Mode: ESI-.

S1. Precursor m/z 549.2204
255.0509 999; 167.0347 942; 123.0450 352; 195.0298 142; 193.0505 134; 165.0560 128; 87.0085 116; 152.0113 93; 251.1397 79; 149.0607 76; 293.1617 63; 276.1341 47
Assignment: Tentative formulas, best first: C25H33N4O10- (score 0.14, explains 91%). Low-mass fragments fit 123.0450 C7H7O2-, 87.0085 C3H3O3-. Energy setting: 27.5.

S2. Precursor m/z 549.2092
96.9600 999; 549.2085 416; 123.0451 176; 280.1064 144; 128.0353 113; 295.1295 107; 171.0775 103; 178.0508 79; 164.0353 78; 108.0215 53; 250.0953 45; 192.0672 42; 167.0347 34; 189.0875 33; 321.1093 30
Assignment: Low-mass fragments fit 171.0775 C7H11N2O3-, 128.0353 C5H6NO3-, 123.0451 C7H7O2-. Energy setting: 27.5.

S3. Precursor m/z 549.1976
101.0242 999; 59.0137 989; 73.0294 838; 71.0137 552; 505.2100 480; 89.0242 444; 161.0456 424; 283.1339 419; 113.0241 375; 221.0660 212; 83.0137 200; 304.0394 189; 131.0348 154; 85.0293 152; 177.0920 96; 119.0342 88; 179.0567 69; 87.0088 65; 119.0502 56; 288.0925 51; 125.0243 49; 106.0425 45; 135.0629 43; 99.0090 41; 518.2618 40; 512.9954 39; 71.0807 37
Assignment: Tentative composition C27H33O12-. Energy setting: 27.5.
Chance of each structure for C26H32O10 [M+HCOO]-: COc1ccc(-c2cc3cc(CCCOC4OC(CO)C(O)C(O)C4O)cc(OC)c3o2)cc1OC, p=0.14; other, p=0.86
Assigned peaks: m/z 59.0137 C2H3O2-; m/z 71.0137 C3H3O2-; m/z 73.0294 C3H5O2-; m/z 83.0137 C4H3O2-; m/z 85.0293 C4H5O2-; m/z 87.0088 C3H3O3-; m/z 89.0242 C3H5O3-; m/z 99.0090 C4H3O3-; m/z 101.0242 C4H5O3-; m/z 113.0241 C5H5O3-; m/z 119.0502 C8H7O-; m/z 125.0243 C6H5O3-; m/z 131.0348 C5H7O4-; m/z 161.0456 C6H9O5-; m/z 177.0920 C11H13O2-; m/z 179.0567 C6H11O6-; m/z 283.1339 C18H19O3-; m/z 505.2100 C26H33O10- (loss of CO2)

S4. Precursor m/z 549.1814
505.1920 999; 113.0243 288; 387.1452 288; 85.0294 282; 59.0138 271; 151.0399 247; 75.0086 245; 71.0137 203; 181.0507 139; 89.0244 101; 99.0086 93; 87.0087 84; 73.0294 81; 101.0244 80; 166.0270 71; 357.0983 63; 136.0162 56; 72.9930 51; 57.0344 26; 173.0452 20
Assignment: Tentative composition C23H33O15-. Energy setting: 27.5.
Assigned peaks: m/z 59.0138 C2H3O2-; m/z 71.0137 C3H3O2-; m/z 72.9930 C2HO3-; m/z 73.0294 C3H5O2-; m/z 75.0086 C2H3O3-; m/z 85.0294 C4H5O2-; m/z 87.0087 C3H3O3-; m/z 89.0244 C3H5O3-; m/z 99.0086 C4H3O3-; m/z 101.0244 C4H5O3-; m/z 113.0243 C5H5O3-; m/z 151.0399 C8H7O3-; m/z 181.0507 C9H9O4-; m/z 387.1452 C21H23O7-; m/z 505.1920 C22H33O13- (loss of CO2)

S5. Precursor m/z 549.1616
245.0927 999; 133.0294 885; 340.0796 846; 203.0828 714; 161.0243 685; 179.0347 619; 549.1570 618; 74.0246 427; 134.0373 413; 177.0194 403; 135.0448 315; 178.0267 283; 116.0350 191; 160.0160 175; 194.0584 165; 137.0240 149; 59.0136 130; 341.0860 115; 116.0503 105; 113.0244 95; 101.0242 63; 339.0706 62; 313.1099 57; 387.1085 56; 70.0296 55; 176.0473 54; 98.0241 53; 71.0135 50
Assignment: Low-mass fragments fit 116.0503 C8H6N-, 116.0350 C4H6NO3-, 113.0244 C5H5O3-, 101.0242 C4H5O3-, 74.0246 C2H4NO2-, 70.0296 C3H4NO-, 59.0136 C2H3O2-. Often a marker: 74.0246 (glycinate); isomers are possible. Energy setting: 27.5.

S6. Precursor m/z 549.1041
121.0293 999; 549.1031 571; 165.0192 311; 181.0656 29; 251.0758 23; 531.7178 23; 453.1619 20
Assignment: Tentatively O=C(O)c1ccc(C(=O)OCCOC(=O)c2ccc(C(=O)OCCOC(=O)c3ccc(C(=O)O)cc3)cc2)cc1 or a related isomer (C28H22O12, [M-H]-). Energy setting: 27.5.
Chance of each structure for C28H22O12 [M-H]-: O=C(O)c1ccc(C(=O)OCCOC(=O)c2ccc(C(=O)OCCOC(=O)c3ccc(C(=O)O)cc3)cc2)cc1, p=0.38; other, p=0.62
Assigned peaks: m/z 121.0293 C7H5O2-; m/z 165.0192 C8H5O4-; m/z 549.1031 C28H21O12- precursor

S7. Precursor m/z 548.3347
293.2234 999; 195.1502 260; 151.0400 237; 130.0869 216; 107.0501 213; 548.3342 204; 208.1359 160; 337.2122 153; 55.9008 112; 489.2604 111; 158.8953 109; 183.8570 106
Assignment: Tentative formulas, best first: C29H46N3O7- (score 0.43, explains 63%). Low-mass fragments fit 107.0501 C7H7O-. Energy setting: 27.5.

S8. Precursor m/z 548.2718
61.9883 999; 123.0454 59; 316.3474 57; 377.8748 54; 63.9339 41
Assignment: Tentative formulas, best first: C25H42NO12- (score 0.75, explains 65%). Low-mass fragments fit 123.0454 C7H7O2-. Energy setting: 27.5.

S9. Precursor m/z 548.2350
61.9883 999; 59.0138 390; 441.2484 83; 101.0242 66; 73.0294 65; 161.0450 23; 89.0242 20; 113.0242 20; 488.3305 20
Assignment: Tentative composition C24H38NO13-. Energy setting: 27.5.
Assigned peaks: m/z 59.0138 C2H3O2-; m/z 73.0294 C3H5O2-; m/z 101.0242 C4H5O3-

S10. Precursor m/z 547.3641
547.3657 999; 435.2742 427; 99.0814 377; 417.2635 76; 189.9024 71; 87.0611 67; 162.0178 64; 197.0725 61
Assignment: The ion is C32H51O7-. Energy setting: 27.5.

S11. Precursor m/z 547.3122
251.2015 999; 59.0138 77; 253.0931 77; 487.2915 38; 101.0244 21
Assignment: Tentative composition C27H47O11-. Energy setting: 27.5.
Assigned peaks: m/z 59.0138 C2H3O2-; m/z 251.2015 C16H27O2-; m/z 253.0931 C9H17O8-

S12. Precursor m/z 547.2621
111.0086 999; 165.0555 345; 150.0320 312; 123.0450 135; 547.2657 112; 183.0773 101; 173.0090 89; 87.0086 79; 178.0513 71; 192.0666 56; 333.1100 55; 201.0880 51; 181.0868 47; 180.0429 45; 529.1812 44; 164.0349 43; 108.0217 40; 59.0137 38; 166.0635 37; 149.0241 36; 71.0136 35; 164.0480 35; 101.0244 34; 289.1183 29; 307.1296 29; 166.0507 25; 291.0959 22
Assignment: Tentative formulas, best first: C23H39N4O11- (score 0.20, explains 86%). Low-mass fragments fit 123.0450 C7H7O2-, 111.0086 C5H3O3-, 87.0086 C3H3O3-. Energy setting: 27.5.

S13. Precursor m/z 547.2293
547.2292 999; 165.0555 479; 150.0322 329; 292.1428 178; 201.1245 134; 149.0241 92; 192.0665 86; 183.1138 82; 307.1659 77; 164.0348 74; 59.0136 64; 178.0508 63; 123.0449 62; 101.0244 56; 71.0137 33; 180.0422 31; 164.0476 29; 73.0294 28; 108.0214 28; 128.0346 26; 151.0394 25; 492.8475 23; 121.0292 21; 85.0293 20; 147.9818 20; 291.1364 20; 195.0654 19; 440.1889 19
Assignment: Low-mass fragments fit 123.0449 C7H7O2-, 101.0244 C4H5O3-, 73.0294 C3H5O2-, 71.0137 C3H3O2-, 59.0136 C2H3O2-. Energy setting: 27.5.

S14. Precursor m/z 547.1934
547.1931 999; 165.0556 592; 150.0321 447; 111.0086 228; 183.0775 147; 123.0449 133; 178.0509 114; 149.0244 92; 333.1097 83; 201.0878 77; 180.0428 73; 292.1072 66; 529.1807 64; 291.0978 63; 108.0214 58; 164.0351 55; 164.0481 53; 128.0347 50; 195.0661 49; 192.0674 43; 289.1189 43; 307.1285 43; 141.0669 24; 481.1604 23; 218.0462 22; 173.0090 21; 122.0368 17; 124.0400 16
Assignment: Tentative formulas, best first: C26H31N2O11- (score 0.85, explains 89%). If right, neutral C26H32N2O11, [M-H]-. Under C26H31N2O11-: fragment formulas: 333.1097 C16H17N2O6-, 289.1189 C15H17N2O4-, 201.0878 C8H13N2O4-, 195.0661 C10H11O4-, 192.0674 C10H10NO3-, 183.0775 C8H11N2O3-, 178.0509 C9H8NO3-, 165.0556 C9H9O3-, 164.0351 C8H6NO3-, 149.0244 C8H5O3-, 141.0669 C6H9N2O2-, 128.0347 C5H6NO3-, 123.0449 C7H7O2-, 111.0086 C5H3O3-. Energy setting: 27.5.

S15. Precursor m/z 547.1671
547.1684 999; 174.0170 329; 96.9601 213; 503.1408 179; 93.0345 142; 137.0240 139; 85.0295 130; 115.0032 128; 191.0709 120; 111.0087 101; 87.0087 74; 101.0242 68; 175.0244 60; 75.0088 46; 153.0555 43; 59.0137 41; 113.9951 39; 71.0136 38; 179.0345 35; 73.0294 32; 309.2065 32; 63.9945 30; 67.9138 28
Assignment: Tentative composition C23H31O15-. Energy setting: 27.5.
Chance of each structure for C23H32O15 [M-H]-: COC(=O)C1=COC(OC2OC(COC3OC(C)C(O)C(O)C3O)C(O)C(O)C2O)C2C(C(=O)O)=CCC12, p=0.17; COC1OC(COC2(c3ccco3)OC(CO)C(O)C(O)C2O)C(OC(C)=O)C(OC(C)=O)C1OC(C)=O, p=0.05; other, p=0.78
Assigned peaks: m/z 59.0137 C2H3O2-; m/z 71.0136 C3H3O2-; m/z 73.0294 C3H5O2-; m/z 75.0088 C2H3O3-; m/z 85.0295 C4H5O2-; m/z 87.0087 C3H3O3-; m/z 93.0345 C6H5O-; m/z 101.0242 C4H5O3-; m/z 111.0087 C5H3O3-; m/z 113.9951 C4H2O4-•; m/z 115.0032 C4H3O4-; m/z 137.0240 C7H5O3-; m/z 153.0555 C8H9O3-; m/z 174.0170 C6H6O6-•; m/z 175.0244 C6H7O6-; m/z 179.0345 C9H7O4-; m/z 191.0709 C11H11O3-; m/z 503.1408 C21H27O14- (loss of C2H4O); m/z 547.1684 C23H31O15- precursor

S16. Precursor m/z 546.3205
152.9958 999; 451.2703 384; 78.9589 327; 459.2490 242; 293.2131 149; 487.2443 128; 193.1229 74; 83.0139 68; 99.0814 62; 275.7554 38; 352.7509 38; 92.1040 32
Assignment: Tentative composition C27H49NO8P-. Class: Glycerophospholipids. Energy setting: 27.5.
Chance of each structure for C27H50NO8P [M-H]-: CCCCCC=CCC=CCCCCCCCCCC(=O)NCCOP(=O)(O)OCC(O)COC(C)=O, p=0.10; CCCC=CCC=CCCCCCCCC(=O)NCCOP(=O)(O)OCC(O)COC(=O)CCCCC, p=0.05; CCCC=CCC=CCCCCCCCC(=O)OCC(O)COP(=O)(O)OCCNC(=O)CCCCC, p=0.04; other, p=0.81
Assigned peaks: m/z 78.9589 O3P-; m/z 83.0139 C4H3O2-; m/z 99.0814 C6H11O-; m/z 152.9958 C3H6O5P-; m/z 193.1229 C12H17O2-; m/z 293.2131 C18H29O3-

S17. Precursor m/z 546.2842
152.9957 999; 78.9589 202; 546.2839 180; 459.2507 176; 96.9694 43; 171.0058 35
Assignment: A weak lead: LPS 20:3, C26H46NO9P, [M-H]-. Energy setting: 27.5.
Assigned peaks: m/z 78.9589 O3P-; m/z 96.9694 H2O4P-; m/z 152.9957 C3H6O5P-; m/z 546.2839 C26H45NO9P- precursor

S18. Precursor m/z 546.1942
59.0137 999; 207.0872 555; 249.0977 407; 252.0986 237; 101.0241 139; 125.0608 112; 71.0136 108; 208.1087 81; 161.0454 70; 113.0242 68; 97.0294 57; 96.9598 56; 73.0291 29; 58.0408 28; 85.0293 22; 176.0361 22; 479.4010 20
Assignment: Tentative formulas, best first: C22H32N3O13- (score 0.35, explains 90%). Low-mass fragments fit 125.0608 C7H9O2-, 113.0242 C5H5O3-, 101.0241 C4H5O3-, 97.0294 C5H5O2-, 71.0136 C3H3O2-, 59.0137 C2H3O2-. Energy setting: 27.5.

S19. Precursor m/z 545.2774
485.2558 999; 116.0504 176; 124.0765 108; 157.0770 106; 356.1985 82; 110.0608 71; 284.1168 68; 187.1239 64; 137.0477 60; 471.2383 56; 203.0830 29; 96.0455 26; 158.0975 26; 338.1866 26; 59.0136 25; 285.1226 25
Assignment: Tentative composition C31H37N4O5-. Energy setting: 27.5.
Assigned peaks: m/z 110.0608 C6H8NO-; m/z 116.0504 C8H6N-; m/z 124.0765 C7H10NO-; m/z 137.0477 C5H5N4O-; m/z 157.0770 C10H9N2-; m/z 187.1239 C12H15N2-; m/z 356.1985 C20H26N3O3-; m/z 485.2558 C29H33N4O3- (loss of C2H4O2)

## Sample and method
Source given for the study: Selaginella moellendorffii
Instrument: Q Exactive
Project: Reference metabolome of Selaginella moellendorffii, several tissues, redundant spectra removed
